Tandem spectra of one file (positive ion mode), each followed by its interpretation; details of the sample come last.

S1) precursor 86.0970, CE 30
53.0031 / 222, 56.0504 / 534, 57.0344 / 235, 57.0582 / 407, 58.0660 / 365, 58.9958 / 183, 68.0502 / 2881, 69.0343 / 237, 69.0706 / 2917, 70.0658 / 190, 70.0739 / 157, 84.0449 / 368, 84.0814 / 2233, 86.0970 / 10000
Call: Ion C5H12N+, likely [M+H]+ of C5H11N; structure open. Retention time: 12.0 min.

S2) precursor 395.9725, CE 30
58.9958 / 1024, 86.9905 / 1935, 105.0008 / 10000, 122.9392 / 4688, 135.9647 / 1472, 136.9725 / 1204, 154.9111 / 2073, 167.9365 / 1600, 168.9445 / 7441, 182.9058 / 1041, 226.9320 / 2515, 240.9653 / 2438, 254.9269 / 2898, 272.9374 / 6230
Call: Reads as inorganic or metal-containing ion. Retention time: 12.0 min.

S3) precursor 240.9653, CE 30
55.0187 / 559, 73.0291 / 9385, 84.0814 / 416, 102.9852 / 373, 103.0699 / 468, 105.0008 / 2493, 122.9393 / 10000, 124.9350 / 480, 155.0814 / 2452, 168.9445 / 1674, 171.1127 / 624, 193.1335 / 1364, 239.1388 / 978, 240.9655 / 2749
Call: Fragments with one fitting formula: 73.0291 C3H5O2+, 55.0187 C3H3O+. Tentative formulas, best first: C5H7O7P2+, score 0.16. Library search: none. Retention time: 12.0 min.

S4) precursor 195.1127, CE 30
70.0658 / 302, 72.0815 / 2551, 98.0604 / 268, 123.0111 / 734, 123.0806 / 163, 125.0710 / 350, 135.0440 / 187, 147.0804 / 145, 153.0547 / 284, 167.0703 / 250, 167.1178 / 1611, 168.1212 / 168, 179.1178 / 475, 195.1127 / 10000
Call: Ion C10H15N2O2+, likely [M+H]+ of C10H14N2O2; structure open. Retention time: 12.0 min.
Peak assignments: m/z 70.0658 C4H8N+ (C6H7NO2 lost); m/z 72.0815 C4H10N+ (C6H5NO2 lost); m/z 98.0604 C5H8NO+ (C5H7NO lost); m/z 123.0806 C8H11O+ (C2H4N2O lost); m/z 125.0710 C6H9N2O+ (C4H6O lost); m/z 135.0440 C8H7O2+ (C2H8N2 lost); m/z 167.1178 C9H15N2O+ (CO lost); m/z 195.1127 precursor
Chance of each structure for C10H14N2O2 [M+H]+: O=C1C2CCCN2C(=O)C2CCCN12, p=0.45; C=CCC1NC(=O)C2CCCN2C1=O, p=0.07; CC(C)=C1NC(=O)C2CCCN2C1=O (in silico), p=0.04; 3,6-bis(prop-2-enyl)piperazine-2,5-dione, C=CCC1NC(=O)C(CC=C)NC1=O, p=0.03; none of these, p=0.41

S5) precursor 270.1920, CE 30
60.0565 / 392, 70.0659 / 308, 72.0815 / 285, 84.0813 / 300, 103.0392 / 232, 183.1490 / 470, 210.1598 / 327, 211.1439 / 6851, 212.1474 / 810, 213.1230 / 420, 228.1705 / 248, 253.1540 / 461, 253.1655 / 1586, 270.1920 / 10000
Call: [M+H]+ of C12H23N5O2; a weak lead is cyclo(L-Leu-Arg), CC(C)CC1NC(=O)C(CCCNC(=N)N)NC1=O or something close to it. Likely class: Carboxylic acids and derivatives. Retention time: 12.0 min.
Peak assignments: m/z 70.0659 C4H8N+; m/z 72.0815 C4H10N+ (C8H14N4O2 lost); m/z 84.0813 C5H10N+ (C7H14N4O2 lost); m/z 183.1490 C10H19N2O+ (C2H5N3O lost); m/z 210.1598 C11H20N3O+ (CH4N2O lost); m/z 211.1439 C11H19N2O2+ (CH5N3 lost); m/z 253.1655 C12H21N4O2+ (NH3 lost); m/z 270.1920 precursor
Chance of each structure for C12H23N5O2 [M+H]+: cyclo(L-Leu-Arg), CC(C)CC1NC(=O)C(CCCNC(=N)N)NC1=O, p=0.36; CCC(C)C1NC(=O)C(CCCNC(=N)N)NC1=O (in silico), p=0.08; none of these, p=0.56

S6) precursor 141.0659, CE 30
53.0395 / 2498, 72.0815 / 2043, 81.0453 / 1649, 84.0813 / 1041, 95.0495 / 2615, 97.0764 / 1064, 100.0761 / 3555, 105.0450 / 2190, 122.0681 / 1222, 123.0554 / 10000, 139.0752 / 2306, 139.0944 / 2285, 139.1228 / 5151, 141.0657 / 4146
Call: Ion C6H9N2O2+, likely [M+H]+ of C6H8N2O2; structure open. Retention time: 12.0 min.

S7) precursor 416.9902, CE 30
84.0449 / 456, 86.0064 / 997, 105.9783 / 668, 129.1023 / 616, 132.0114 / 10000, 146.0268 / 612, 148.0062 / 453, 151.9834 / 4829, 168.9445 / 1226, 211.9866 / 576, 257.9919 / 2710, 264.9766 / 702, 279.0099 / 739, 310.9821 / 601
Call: Tentative formulas, best first: C10H13N2O12S2+, score 0.48. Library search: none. Retention time: 12.0 min.

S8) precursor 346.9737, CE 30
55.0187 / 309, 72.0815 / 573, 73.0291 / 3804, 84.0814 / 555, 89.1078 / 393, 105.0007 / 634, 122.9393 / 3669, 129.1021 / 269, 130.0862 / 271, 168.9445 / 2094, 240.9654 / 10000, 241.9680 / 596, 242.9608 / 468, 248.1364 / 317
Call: Fragments with one fitting formula: 84.0814 C5H10N+, 73.0291 C3H5O2+, 72.0815 C4H10N+. Formula: undetermined. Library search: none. Retention time: 12.0 min.

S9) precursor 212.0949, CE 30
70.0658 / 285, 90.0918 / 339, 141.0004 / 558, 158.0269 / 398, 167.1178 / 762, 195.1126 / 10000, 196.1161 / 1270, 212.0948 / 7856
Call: Tentative composition C7H18NO4S+. Much of the strong signal is not assigned to this ion. The spectrum may be mixed. Retention time: 12.0 min.

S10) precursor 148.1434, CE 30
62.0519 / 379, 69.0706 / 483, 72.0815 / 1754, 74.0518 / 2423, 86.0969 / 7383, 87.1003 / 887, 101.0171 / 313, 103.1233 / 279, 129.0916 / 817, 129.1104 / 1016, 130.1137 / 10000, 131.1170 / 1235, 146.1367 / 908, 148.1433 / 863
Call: Fragments with one fitting formula: 86.0969 C5H12N+, 72.0815 C4H10N+. Formula: undetermined. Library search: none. The spectrum may be mixed. Retention time: 12.0 min.

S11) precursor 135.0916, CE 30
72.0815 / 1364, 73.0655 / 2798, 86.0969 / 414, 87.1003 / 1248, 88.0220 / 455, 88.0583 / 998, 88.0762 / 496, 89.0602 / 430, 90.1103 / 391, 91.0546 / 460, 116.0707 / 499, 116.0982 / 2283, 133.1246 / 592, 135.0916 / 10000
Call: Tentative composition C8H11N2+. This ion alone may not settle the call. The spectrum may be mixed. Retention time: 12.0 min.

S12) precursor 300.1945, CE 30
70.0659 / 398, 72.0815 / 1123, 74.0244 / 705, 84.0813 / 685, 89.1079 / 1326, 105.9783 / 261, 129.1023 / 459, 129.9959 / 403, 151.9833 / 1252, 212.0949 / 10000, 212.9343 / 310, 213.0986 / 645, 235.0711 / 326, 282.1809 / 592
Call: Fragments with one fitting formula: 89.1079 C4H13N2+, 84.0813 C5H10N+, 74.0244 C2H4NO2+, 72.0815 C4H10N+. Formula: undetermined. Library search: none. Retention time: 12.1 min.

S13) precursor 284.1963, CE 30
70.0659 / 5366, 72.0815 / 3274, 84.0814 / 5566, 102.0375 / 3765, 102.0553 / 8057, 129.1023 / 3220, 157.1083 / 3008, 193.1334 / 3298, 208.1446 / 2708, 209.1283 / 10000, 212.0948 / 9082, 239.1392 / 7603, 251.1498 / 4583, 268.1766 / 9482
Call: Tentative composition C14H26N3O3+. The call may need more than this one scan. Retention time: 12.1 min.
Peak assignments: m/z 70.0659 C4H8N+; m/z 72.0815 C4H10N+; m/z 84.0814 C5H10N+; m/z 102.0553 C4H8NO2+ (C10H18N2O lost); m/z 129.1023 C6H13N2O+ (C8H13NO2 lost); m/z 193.1334 C11H17N2O+ (C3H9NO2 lost); m/z 208.1446 C11H18N3O+ (C3H8O2 lost); m/z 209.1283 C11H17N2O2+ (C3H9NO lost); m/z 239.1392 C12H19N2O3+ (C2H7N lost)

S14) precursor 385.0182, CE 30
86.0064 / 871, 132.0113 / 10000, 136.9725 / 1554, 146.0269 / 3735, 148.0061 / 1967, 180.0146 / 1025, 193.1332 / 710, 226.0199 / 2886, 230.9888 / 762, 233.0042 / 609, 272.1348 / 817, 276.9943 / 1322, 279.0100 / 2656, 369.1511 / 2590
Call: Tentative composition C11H17N2O7S3+. Retention time: 12.1 min.
Peak assignments: m/z 86.0064 C3H4NS+; m/z 132.0113 C4H6NO2S+; m/z 146.0269 C5H8NO2S+; m/z 148.0061 C4H6NO3S+; m/z 193.1332 C11H17N2O+ (O6S3 lost); m/z 226.0199 C6H12NO4S2+ (C5H5NO3S lost); m/z 230.9888 C7H7N2O3S2+ (C4H10O4S lost); m/z 233.0042 C7H9N2O3S2+ (C4H8O4S lost); m/z 276.9943 C8H9N2O5S2+ (C3H8O2S lost); m/z 279.0100 C8H11N2O5S2+ (C3H6O2S lost)

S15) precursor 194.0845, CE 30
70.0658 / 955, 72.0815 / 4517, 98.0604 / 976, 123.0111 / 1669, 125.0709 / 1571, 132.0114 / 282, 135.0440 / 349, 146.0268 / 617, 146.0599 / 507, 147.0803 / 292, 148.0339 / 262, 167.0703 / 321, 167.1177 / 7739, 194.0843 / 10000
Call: Ion formula C7H16NO3S+; adduct and structure open. Retention time: 12.1 min.

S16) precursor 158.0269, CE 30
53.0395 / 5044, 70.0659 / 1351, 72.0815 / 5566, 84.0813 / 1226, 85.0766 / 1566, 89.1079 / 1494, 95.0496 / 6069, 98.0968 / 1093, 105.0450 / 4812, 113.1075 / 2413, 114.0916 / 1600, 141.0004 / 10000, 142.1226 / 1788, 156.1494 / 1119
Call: Tentatively Benzenesulfonamide, NS(=O)(=O)c1ccccc1 (C6H7NO2S, [M+H]+). Retention time: 12.1 min.

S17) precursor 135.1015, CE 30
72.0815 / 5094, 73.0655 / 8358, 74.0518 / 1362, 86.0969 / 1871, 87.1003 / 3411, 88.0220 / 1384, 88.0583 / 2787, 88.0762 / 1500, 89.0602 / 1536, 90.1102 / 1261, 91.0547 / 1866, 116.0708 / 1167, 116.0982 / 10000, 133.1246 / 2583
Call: Fragments with one fitting formula: 89.0602 C4H9O2+, 88.0762 C4H10NO+, 86.0969 C5H12N+, 73.0655 C4H9O+, 72.0815 C4H10N+. Formula: undetermined. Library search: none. The spectrum may be mixed. Retention time: 12.1 min.

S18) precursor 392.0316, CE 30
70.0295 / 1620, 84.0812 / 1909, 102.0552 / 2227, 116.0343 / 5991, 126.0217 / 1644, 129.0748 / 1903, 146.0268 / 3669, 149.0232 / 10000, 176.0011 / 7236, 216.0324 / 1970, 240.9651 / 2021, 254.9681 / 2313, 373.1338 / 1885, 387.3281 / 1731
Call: Tentative formulas, best first: C10H18NO11S2+, score 0.69. Top candidate: [M+H]+ of C10H17NO11S2. Under C10H18NO11S2+: assigned ions: 240.9651 C5H5O9S+, 216.0324 C8H10NO4S+, 176.0011 C5H6NO4S+, 149.0232 C8H5O3+, 146.0268 C5H8NO2S+, 126.0217 C2H8NO3S+, 116.0343 C4H6NO3+, 102.0552 C4H8NO2+, 84.0812 C5H10N+, 70.0295 C3H4NO+. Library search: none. Retention time: 12.1 min.

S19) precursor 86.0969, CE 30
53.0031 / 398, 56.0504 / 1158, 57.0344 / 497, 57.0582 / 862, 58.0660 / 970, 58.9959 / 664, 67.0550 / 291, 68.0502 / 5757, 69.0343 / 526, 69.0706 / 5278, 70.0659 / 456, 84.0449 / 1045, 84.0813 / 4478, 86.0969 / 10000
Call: Ion C5H12N+, likely [M+H]+ of C5H11N; structure open. Retention time: 12.2 min.

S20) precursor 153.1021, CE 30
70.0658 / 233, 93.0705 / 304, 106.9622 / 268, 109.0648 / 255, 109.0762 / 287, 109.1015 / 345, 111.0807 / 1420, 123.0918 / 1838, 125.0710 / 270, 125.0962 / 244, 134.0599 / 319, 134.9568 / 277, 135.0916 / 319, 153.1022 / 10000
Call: Ion C8H13N2O+, likely [M+H]+ of C8H12N2O; structure open. Retention time: 12.2 min.
Peak assignments: m/z 70.0658 C4H8N+ (C4H5NO lost); m/z 93.0705 C7H9+ (CH4N2O lost); m/z 109.0648 C7H9O+ (CH4N2 lost); m/z 109.0762 C6H9N2+ (C2H4O lost); m/z 111.0807 C7H11O+ (CH2N2 lost); m/z 123.0918 C7H11N2+ (CH2O lost); m/z 125.0710 C6H9N2O+ (C2H4 lost); m/z 135.0916 C8H11N2+ (H2O lost); m/z 153.1022 precursor

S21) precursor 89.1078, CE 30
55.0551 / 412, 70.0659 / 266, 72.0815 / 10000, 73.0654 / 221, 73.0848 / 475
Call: Ion C4H13N2+, likely [M+H]+ of C4H12N2; structure open. Likely class: Organonitrogen compounds. Retention time: 12.2 min.
Peak assignments: m/z 72.0815 C4H10N+ (NH3 lost)
Chance of each structure for C4H12N2 [M+H]+: Putrescine, NCCCCN, p=0.08; 1,1-Dimethylethylenediamine, CN(C)CCN, p=0.05; N-Ethylethylenediamine, CCNCCN, p=0.03; none of these, p=0.84

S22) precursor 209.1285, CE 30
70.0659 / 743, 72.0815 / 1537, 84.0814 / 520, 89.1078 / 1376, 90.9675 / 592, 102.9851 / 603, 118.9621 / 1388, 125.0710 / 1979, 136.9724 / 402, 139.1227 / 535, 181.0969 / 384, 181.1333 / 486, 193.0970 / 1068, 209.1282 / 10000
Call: Tentative composition C11H17N2O2+. Retention time: 12.2 min.
Peak assignments: m/z 70.0659 C4H8N+ (C7H9NO2 lost); m/z 72.0815 C4H10N+ (C7H7NO2 lost); m/z 84.0814 C5H10N+ (C6H7NO2 lost); m/z 89.1078 C4H13N2+ (C7H4O2 lost); m/z 125.0710 C6H9N2O+ (C5H8O lost); m/z 139.1227 C8H15N2+ (C3H2O2 lost); m/z 181.0969 C9H13N2O2+ (C2H4 lost); m/z 181.1333 C10H17N2O+ (CO lost); m/z 193.0970 C10H13N2O2+ (CH4 lost); m/z 209.1282 precursor

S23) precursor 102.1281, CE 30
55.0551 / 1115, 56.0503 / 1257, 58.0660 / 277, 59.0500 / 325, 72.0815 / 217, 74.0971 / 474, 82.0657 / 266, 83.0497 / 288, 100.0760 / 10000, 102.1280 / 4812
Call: Tentative composition C6H16N+. The call may need more than this one scan. Much of the strong signal is not assigned to this ion. Retention time: 12.2 min.

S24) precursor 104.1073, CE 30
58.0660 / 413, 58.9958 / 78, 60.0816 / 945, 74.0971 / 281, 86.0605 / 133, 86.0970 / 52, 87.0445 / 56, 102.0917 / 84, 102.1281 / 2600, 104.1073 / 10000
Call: Tentative composition C5H14NO+. Retention time: 12.2 min.

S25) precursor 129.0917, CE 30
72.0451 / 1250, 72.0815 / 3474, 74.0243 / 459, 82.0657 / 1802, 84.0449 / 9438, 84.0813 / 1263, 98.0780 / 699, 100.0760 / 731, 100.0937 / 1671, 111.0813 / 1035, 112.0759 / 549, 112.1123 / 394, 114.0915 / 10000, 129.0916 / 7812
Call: Losses from the precursor: H2O to 111.0813. Fragments with one fitting formula: 111.0813 C7H11O+, 84.0813 C5H10N+, 84.0449 C4H6NO+, 82.0657 C5H8N+, 72.0815 C4H10N+, 72.0451 C3H6NO+. Formula: undetermined. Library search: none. Retention time: 12.2 min.

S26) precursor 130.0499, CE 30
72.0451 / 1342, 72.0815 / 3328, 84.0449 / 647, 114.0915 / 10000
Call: Tentative composition C5H8NO3+. Much of the strong signal is not assigned to this ion. Retention time: 12.2 min.

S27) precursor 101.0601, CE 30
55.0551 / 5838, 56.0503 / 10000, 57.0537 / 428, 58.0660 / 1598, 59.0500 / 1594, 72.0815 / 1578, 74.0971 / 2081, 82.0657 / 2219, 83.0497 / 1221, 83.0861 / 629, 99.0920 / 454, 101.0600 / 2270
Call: Ion C5H9O2+, likely [M+H]+ of C5H8O2; structure open. Retention time: 12.2 min.

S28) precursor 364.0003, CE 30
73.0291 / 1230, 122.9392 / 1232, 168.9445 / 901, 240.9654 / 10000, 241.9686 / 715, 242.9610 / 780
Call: Reads as inorganic or metal-containing ion. Retention time: 12.3 min.

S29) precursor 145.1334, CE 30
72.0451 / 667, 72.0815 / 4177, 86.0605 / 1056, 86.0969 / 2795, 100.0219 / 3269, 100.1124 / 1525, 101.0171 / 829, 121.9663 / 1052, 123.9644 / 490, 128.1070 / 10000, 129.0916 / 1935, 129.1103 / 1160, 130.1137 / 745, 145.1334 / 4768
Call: Ion C7H17N2O+, likely [M+H]+ of C7H16N2O; structure open. Retention time: 12.3 min.
Peak assignments: m/z 72.0451 C3H6NO+ (C4H11N lost); m/z 72.0815 C4H10N+ (C3H7NO lost); m/z 86.0605 C4H8NO+ (C3H9N lost); m/z 86.0969 C5H12N+ (C2H5NO lost); m/z 100.1124 C6H14N+ (CH3NO lost); m/z 128.1070 C7H14NO+ (NH3 lost); m/z 145.1334 precursor
Chance of each structure for C7H16N2O [M+H]+: N-(4-aminobutyl)propanamide, CCC(=O)NCCCCN (in silico), p=0.17; none of these, p=0.83

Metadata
Organism: Mus musculus gut microbiota
Mass spectrometer: Thermo Q Exactive Orbitrap
Study design: Fecal microbiota from mice were cultured anaerobically with 13C-labelled inulin or 13C-cellulose to trace fiber-derived metabolites. The design pairs each mouse sample across the two fibers, and the culture medium was analysed by stable isotope-resolved metabolomics.
Time: 24 h
Treatment: 13C-cellulose
Method: HILIC positive mode
Dose: 4 g/L
Material: culture medium of fecal microbiota
Data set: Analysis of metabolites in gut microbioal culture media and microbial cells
